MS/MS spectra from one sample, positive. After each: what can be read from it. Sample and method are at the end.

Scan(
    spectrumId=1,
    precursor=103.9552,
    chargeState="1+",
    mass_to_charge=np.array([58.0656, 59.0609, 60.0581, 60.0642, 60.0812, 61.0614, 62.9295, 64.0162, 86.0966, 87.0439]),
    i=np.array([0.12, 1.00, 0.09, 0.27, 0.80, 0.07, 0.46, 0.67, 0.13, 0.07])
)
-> Formula: undetermined. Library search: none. Elutes at 349 s.

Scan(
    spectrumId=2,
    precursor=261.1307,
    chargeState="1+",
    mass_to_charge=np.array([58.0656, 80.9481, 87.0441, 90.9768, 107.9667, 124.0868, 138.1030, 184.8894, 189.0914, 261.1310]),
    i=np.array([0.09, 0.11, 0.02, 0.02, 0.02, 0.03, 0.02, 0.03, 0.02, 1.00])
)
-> Formula: undetermined. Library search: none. Elutes at 355 s.

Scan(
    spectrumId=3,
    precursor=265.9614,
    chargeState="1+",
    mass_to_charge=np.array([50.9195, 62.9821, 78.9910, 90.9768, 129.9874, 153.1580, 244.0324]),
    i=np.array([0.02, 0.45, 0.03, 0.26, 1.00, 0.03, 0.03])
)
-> Reads as inorganic or metal-containing ion. Estimated probability 0.80. Elutes at 294 s.

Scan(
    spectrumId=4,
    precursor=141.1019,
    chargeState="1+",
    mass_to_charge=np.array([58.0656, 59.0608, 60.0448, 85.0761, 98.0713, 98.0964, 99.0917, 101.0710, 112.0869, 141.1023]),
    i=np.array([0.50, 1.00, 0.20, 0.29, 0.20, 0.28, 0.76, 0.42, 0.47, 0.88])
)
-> Ion C7H13N2O+, likely [M+H]+ of C7H12N2O; structure open. Estimated probability 0.81. Elutes at 347 s.
Fragment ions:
58.0656 C3H8N+ (C4H5NO lost)
59.0608 C2H7N2+ (C5H6O lost)
60.0448 C2H6NO+ (C5H7N lost)
85.0761 C4H9N2+ (C3H4O lost)
98.0964 C6H12N+ (HNCO lost)
99.0917 C5H11N2+ (C2H2O lost)
101.0710 C4H9N2O+ (C3H4 lost)
141.1023 C7H13N2O+ precursor

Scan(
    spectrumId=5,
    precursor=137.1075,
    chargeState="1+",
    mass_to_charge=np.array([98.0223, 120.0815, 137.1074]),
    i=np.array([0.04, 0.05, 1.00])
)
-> Best ion formula, uncertain: C8H13N2+. This scan alone may not settle the call. Estimated probability 0.82. Elutes at 321 s.
Ranked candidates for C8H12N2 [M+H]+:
betahistine, CNCCc1ccccn1, p=26%
not listed, p=74%
Fragment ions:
120.0815 C8H10N+ (NH3 lost)
137.1074 C8H13N2+ precursor

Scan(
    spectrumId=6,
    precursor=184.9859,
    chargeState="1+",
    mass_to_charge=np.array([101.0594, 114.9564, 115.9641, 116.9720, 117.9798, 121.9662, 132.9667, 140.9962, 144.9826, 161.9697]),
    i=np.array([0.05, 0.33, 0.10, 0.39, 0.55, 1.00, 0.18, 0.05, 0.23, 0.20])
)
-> Reads as inorganic or metal-containing ion. Estimated probability 0.80. Elutes at 207 s.

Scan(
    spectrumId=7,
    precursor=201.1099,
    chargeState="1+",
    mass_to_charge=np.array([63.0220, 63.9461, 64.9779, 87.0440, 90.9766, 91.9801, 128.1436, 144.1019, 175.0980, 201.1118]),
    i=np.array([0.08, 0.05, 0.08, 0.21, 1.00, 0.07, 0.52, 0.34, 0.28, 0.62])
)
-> Formula: undetermined. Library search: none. Elutes at 345 s.

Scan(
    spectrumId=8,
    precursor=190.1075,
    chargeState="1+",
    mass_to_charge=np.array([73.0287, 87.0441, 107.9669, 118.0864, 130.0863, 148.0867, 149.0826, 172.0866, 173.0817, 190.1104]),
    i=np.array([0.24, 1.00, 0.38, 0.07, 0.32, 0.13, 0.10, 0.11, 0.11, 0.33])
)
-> Mass differences fit NH3 to 173.0817, C2H4O2 to 130.0863. Formula: undetermined. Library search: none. Elutes at 346 s.

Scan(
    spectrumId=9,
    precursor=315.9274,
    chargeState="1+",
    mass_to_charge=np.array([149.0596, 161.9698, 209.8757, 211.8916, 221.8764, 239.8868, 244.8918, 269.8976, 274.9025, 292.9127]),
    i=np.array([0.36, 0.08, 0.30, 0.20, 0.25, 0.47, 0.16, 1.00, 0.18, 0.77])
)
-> Reads as inorganic or metal-containing ion. Estimated probability 0.80. Elutes at 361 s.

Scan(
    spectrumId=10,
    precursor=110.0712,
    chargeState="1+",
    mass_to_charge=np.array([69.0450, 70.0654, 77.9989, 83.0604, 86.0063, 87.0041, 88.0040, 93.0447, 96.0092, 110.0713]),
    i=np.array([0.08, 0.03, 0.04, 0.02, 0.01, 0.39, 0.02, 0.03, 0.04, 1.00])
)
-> Ion C5H8N3+, likely [M+H]+ of C5H7N3; structure open. Elutes at 352 s.

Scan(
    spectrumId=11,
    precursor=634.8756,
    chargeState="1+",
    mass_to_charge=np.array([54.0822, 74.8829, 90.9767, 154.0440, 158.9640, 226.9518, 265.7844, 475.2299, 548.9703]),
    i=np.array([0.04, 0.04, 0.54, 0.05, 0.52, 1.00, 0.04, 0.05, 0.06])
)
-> Reads as inorganic or metal-containing ion. Estimated probability 0.80. Elutes at 251 s.

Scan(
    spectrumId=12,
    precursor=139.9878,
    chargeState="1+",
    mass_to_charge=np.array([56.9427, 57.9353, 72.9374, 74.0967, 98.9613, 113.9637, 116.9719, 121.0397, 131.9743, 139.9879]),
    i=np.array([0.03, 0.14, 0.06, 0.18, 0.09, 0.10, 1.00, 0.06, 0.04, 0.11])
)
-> Reads as inorganic or metal-containing ion. Estimated probability 0.80. Elutes at 358 s.

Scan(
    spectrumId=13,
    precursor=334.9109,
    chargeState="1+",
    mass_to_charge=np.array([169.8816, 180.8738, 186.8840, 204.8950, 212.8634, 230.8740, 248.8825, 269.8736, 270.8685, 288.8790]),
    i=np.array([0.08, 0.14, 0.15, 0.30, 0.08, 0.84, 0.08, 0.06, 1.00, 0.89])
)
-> Reads as inorganic or metal-containing ion. Estimated probability 0.80. Elutes at 360 s.

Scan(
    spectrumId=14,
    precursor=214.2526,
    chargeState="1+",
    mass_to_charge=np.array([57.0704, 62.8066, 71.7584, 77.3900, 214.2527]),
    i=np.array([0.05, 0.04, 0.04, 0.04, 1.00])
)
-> The ion is C14H32N+. This scan alone may not settle the call. Elutes at 276 s.

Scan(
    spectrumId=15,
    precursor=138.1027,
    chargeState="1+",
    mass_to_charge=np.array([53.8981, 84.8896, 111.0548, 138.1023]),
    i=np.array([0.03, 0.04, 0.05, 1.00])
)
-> Ion C7H12N3+, likely [M+H]+ of C7H11N3; structure open. Elutes at 309 s.

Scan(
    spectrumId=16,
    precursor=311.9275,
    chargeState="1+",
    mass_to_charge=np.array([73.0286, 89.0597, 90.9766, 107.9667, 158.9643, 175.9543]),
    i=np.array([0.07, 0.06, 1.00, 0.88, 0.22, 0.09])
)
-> Reads as inorganic or metal-containing ion. Estimated probability 0.80. Elutes at 292 s.

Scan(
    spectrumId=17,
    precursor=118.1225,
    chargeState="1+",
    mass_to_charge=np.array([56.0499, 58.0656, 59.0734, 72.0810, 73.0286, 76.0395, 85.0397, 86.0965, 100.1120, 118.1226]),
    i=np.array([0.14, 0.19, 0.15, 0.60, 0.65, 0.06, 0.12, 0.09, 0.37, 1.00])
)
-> The ion is C6H16NO+. Estimated probability 1.00. Elutes at 349 s.
Fragment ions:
56.0499 C3H6N+ (C3H10O lost)
58.0656 C3H8N+ (C3H8O lost)
72.0810 C4H10N+ (C2H6O lost)
86.0965 C5H12N+ (CH4O lost)
100.1120 C6H14N+ (H2O lost)
118.1226 C6H16NO+ precursor

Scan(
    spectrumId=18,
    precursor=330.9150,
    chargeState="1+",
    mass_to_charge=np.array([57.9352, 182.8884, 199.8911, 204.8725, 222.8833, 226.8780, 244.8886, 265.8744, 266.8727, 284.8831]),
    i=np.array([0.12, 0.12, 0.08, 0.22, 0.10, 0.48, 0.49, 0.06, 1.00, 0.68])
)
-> Reads as inorganic or metal-containing ion. Estimated probability 0.80. Elutes at 363 s.

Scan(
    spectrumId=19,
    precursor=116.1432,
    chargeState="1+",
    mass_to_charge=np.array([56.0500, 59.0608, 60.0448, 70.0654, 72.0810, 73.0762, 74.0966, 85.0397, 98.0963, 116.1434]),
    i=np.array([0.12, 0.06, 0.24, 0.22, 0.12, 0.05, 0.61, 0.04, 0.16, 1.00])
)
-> Ion C7H18N+, likely [M+H]+ of C7H17N; structure open. Elutes at 223 s.

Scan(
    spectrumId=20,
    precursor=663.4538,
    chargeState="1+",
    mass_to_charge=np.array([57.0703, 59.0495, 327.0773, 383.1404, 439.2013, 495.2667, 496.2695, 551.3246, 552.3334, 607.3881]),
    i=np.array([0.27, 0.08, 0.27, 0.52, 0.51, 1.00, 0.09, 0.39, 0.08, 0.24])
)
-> Likely Tris(2,4-di-tert-butylphenyl)phosphate, CC(C)(C)c1ccc(OP(=O)(Oc2ccc(C(C)(C)C)cc2C(C)(C)C)Oc2ccc(C(C)(C)C)cc2C(C)(C)C)c(C(C)(C)C)c1 (C42H63O4P, [M+H]+). Class: Organic phosphoric acids and derivatives. Estimated probability 0.81. Elutes at 226 s.
Ranked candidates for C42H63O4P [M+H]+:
Tris(2,4-di-tert-butylphenyl)phosphate, CC(C)(C)c1ccc(OP(=O)(Oc2ccc(C(C)(C)C)cc2C(C)(C)C)Oc2ccc(C(C)(C)C)cc2C(C)(C)C)c(C(C)(C)C)c1, p=81%
not listed, p=19%
Fragment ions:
57.0703 C4H9+ (*C(C)(C)C)
59.0495 C3H7O+
327.0773 C18H16O4P+
383.1404 C22H24O4P+
439.2013 C26H32O4P+
495.2667 C30H40O4P+

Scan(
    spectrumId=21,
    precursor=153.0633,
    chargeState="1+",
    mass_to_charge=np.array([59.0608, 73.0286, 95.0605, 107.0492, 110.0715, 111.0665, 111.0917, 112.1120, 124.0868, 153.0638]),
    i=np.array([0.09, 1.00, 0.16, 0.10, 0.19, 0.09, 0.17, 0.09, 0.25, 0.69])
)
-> Formula: undetermined. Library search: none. Elutes at 345 s.

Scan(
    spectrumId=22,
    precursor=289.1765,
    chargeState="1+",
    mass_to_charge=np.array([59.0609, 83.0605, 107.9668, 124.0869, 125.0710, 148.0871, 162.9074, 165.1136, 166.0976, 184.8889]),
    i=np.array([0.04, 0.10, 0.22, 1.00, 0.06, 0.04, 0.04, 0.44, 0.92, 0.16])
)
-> The ion is C16H26NaO3+. Another ion of the same compound would help confirm this. Elutes at 350 s.

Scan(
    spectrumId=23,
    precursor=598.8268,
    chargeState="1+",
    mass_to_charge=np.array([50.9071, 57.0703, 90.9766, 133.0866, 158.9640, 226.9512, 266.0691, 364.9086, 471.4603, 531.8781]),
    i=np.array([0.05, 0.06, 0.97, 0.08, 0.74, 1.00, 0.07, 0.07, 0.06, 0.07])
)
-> Reads as inorganic or metal-containing ion. Estimated probability 0.80. Elutes at 290 s.

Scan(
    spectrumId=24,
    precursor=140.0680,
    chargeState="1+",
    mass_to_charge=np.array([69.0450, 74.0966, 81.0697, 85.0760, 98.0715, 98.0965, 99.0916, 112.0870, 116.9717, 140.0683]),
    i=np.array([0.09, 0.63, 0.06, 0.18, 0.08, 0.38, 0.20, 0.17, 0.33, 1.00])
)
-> Formula: undetermined. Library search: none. Elutes at 183 s.

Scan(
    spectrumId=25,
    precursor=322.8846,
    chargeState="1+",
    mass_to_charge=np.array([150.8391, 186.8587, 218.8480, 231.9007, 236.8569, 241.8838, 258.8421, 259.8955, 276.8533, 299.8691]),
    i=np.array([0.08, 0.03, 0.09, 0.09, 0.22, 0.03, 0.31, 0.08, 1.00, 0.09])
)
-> Reads as inorganic or metal-containing ion. Estimated probability 0.80. Elutes at 362 s.

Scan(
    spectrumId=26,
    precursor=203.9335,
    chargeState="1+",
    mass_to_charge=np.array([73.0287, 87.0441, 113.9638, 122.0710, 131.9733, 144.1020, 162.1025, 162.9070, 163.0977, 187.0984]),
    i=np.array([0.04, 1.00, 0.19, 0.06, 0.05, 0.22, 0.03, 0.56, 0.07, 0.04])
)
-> Formula: undetermined. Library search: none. Elutes at 353 s.

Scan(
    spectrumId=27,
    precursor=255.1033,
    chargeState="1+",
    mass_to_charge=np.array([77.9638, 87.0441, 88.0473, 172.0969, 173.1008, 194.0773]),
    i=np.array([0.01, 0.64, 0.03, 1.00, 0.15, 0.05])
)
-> [M+Na]+ of C10H17NO5; best candidate, uncertain: 2-[acetyl(2-acetyloxyethyl)amino]ethyl acetate, CC(=O)OCCN(CCOC(C)=O)C(C)=O. The selected precursor is its M+1 isotope peak. Estimated probability 0.54. Elutes at 324 s.

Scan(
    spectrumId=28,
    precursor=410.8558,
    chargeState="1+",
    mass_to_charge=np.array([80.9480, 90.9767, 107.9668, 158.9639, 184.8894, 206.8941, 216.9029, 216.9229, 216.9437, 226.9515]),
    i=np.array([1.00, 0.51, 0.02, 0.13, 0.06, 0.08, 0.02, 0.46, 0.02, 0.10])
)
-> Reads as inorganic or metal-containing ion. Estimated probability 0.80. Elutes at 353 s.

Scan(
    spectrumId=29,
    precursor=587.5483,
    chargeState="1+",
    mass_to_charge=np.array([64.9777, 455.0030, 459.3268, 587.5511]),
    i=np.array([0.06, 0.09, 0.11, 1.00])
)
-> The ion is C36H72N2NaO2+. Another ion of the same compound would help confirm this. Elutes at 197 s.

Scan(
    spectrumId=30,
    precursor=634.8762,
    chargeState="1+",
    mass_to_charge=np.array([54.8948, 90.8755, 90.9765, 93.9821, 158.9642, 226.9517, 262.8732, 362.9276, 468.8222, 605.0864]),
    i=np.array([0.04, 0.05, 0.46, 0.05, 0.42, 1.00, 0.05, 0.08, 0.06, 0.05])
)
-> Reads as inorganic or metal-containing ion. Estimated probability 0.80. Elutes at 228 s.

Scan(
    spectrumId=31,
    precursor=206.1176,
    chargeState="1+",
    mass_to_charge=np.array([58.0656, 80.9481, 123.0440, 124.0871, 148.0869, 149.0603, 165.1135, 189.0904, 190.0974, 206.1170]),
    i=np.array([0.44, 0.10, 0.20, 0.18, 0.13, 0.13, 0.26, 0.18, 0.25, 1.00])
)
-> The ion is C12H16NO2+. This scan alone may not settle the call. Elutes at 346 s.

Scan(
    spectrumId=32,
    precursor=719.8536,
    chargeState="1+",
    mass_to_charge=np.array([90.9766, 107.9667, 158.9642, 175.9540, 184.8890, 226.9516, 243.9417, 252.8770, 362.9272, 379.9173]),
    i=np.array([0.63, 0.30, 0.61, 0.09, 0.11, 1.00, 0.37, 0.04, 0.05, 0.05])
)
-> Probably not a sample metabolite as such: salt cluster ion, C9H9NO21Na11+. Estimated probability 0.83. Elutes at 351 s.

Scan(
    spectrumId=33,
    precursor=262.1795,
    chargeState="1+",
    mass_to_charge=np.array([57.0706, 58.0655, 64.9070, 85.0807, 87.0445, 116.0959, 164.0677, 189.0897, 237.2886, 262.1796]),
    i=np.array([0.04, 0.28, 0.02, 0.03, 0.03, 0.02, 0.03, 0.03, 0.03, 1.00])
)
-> The ion is C16H24NO2+. This scan alone may not settle the call. Estimated probability 0.96. Elutes at 186 s.
Ranked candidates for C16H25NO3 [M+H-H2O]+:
Axomadol, COc1cccc(C2(O)CC(O)CCC2CN(C)C)c1, p=30%
not listed, p=70%
Fragment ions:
57.0706 C4H9+
58.0655 C3H8N+
87.0445 C4H7O2+
262.1796 C16H24NO2+ precursor

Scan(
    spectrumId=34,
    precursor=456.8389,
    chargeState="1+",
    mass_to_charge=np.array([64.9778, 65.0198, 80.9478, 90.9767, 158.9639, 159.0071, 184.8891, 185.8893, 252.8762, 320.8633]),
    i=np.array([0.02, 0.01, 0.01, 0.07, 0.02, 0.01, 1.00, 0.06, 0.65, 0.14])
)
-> Reads as inorganic or metal-containing ion. Estimated probability 0.80. Elutes at 355 s.

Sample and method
Mass spectrometer: Q Exactive
Study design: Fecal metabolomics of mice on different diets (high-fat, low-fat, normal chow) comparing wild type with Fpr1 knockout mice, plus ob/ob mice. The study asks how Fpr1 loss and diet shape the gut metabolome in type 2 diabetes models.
Run type: blank
Dataset: SEED - Fpr1
